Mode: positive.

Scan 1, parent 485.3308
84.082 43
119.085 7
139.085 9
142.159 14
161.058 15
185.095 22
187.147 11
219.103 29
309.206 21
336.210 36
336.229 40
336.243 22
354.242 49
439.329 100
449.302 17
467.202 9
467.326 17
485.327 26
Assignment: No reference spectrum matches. No confident formula. Fragments with one fitting formula: 142.159 C9H20N+, 84.082 C5H10N+. It comes off at 6.4 min.

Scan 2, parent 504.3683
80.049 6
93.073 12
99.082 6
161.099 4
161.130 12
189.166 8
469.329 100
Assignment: Ion formula probably C30H50NO5+. Confidence 0.59. It comes off at 6.4 min.
Peaks: 469.329 = C30H45O4+ (H2O + NH3 lost) | 80.049 = C5H6N+

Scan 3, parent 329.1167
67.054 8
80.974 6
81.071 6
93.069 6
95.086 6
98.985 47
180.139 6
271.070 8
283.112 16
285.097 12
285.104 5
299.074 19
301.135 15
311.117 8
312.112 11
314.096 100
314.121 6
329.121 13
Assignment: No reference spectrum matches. No confident formula. Losses from the precursor: CH2O2 to 283.112. Fragments with one fitting formula: 81.071 C6H9+. It comes off at 6.4 min.

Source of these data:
Source given for the study: unidentified soil organisms
MS platform: TripleTOF 5600
Sample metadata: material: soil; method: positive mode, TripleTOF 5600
Study: Nitrogen deposition soil samples
